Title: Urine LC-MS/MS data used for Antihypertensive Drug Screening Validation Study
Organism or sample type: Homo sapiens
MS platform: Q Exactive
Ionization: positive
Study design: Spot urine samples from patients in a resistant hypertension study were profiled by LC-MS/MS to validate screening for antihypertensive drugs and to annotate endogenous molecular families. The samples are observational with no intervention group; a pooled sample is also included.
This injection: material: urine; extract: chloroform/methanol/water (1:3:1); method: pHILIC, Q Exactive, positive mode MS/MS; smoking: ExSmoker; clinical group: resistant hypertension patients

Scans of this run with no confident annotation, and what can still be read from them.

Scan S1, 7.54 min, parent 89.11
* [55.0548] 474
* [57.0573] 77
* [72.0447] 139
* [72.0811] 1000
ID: No confident formula. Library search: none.

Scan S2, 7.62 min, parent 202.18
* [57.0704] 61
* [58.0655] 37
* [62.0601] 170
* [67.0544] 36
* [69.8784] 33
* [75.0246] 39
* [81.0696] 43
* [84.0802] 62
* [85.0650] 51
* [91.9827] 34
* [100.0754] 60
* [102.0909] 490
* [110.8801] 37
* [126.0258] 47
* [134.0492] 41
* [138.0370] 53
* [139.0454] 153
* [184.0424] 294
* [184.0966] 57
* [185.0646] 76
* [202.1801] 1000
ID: Small ions: 102.0909 C5H12NO+, 100.0754 C5H10NO+, 85.0650 C5H9O+, 62.0601 C2H8NO+, 58.0655 C3H8N+, 57.0704 C4H9+. No confident formula. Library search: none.

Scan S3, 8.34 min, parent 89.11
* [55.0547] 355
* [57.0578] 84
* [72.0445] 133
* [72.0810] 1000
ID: No confident formula. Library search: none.

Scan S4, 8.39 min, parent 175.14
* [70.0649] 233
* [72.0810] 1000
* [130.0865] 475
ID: No confident formula. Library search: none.

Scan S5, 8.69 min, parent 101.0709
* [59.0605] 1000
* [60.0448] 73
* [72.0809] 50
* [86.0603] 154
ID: Small ions: 86.0603 C4H8NO+, 60.0448 C2H6NO+, 59.0605 C2H7N2+. No confident formula. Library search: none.

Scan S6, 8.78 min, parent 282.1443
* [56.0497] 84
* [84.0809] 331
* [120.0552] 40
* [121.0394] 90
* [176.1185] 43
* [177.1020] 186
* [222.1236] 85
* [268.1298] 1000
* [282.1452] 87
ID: Small ions: 84.0809 C5H10N+, 56.0497 C3H6N+. Often a marker: 84.0809 (lysine or pipecolate immonium); isomers are possible. No confident formula. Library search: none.

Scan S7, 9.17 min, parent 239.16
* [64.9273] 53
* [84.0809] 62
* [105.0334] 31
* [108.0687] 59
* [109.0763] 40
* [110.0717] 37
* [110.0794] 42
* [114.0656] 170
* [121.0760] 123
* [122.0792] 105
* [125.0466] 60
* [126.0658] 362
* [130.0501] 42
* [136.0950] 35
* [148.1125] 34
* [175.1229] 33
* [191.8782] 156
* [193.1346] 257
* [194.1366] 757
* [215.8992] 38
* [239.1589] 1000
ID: Small ions: 126.0658 C5H8N3O+. No confident formula. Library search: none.

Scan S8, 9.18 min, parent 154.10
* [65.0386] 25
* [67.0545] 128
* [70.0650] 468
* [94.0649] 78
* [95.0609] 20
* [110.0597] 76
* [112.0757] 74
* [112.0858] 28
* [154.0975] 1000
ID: No confident formula. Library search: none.

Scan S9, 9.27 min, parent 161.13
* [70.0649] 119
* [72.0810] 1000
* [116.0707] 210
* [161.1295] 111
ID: Small ions: 116.0707 C5H10NO2+, 72.0810 C4H10N+, 70.0649 C4H8N+. No confident formula. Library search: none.

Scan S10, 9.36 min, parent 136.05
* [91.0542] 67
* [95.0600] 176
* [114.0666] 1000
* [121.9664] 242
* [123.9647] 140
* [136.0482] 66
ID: Small ions: 91.0542 C7H7+. No confident formula. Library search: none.

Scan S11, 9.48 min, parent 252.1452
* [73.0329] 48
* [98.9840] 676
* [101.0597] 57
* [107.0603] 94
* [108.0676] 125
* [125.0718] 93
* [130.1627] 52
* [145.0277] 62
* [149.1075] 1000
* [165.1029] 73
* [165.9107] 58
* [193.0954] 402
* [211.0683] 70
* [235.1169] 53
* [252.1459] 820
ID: Small ions: 149.1075 C9H13N2+, 107.0603 C6H7N2+, 101.0597 C5H9O2+. No confident formula. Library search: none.

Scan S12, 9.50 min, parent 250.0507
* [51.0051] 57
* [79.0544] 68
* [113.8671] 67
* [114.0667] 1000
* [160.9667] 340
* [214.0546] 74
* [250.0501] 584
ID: Small ions: 114.0667 C4H8N3O+. No confident formula. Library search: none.

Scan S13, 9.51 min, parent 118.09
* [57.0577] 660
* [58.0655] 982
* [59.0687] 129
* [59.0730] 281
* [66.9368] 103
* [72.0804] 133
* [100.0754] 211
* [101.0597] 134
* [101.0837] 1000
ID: No confident formula. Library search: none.

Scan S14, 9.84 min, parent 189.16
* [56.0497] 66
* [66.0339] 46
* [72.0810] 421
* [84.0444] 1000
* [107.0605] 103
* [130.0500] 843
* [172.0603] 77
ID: Small ions: 72.0810 C4H10N+, 56.0497 C3H6N+. No confident formula. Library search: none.

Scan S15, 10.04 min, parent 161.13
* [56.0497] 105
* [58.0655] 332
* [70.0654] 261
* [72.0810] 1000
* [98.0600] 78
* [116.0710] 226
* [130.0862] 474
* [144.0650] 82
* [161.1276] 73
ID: Small ions: 130.0862 C6H12NO2+, 116.0710 C5H10NO2+, 72.0810 C4H10N+, 70.0654 C4H8N+, 58.0655 C3H8N+, 56.0497 C3H6N+. Often a marker: 70.0654 (proline immonium); isomers are possible. No confident formula. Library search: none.

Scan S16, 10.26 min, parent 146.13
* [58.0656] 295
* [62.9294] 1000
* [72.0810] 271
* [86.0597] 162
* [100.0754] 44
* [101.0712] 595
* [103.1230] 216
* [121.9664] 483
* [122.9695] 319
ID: Small ions: 103.1230 C5H15N2+, 101.0712 C4H9N2O+, 86.0597 C4H8NO+, 72.0810 C4H10N+, 58.0656 C3H8N+. No confident formula. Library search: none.

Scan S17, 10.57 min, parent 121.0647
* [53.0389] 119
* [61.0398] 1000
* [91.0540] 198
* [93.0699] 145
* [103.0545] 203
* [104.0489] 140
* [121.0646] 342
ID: Small ions: 103.0545 C8H7+, 93.0699 C7H9+, 91.0540 C7H7+, 53.0389 C4H5+. Often a marker: 91.0540 (benzyl or tropylium); isomers are possible. No confident formula. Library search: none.

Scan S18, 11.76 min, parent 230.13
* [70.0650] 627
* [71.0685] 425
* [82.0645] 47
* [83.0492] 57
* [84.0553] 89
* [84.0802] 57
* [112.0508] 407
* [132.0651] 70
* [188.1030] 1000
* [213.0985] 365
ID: Small ions: 112.0508 C4H6N3O+, 84.0553 C3H6N3+, 83.0492 C5H7O+, 70.0650 C4H8N+. Often a marker: 70.0650 (proline immonium); isomers are possible. No confident formula. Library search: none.

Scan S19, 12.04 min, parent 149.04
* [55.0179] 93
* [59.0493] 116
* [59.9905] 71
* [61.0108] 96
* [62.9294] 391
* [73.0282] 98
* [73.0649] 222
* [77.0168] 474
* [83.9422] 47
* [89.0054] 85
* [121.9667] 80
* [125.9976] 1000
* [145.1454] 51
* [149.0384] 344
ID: Small ions: 73.0649 C4H9O+, 59.0493 C3H7O+. No confident formula. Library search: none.
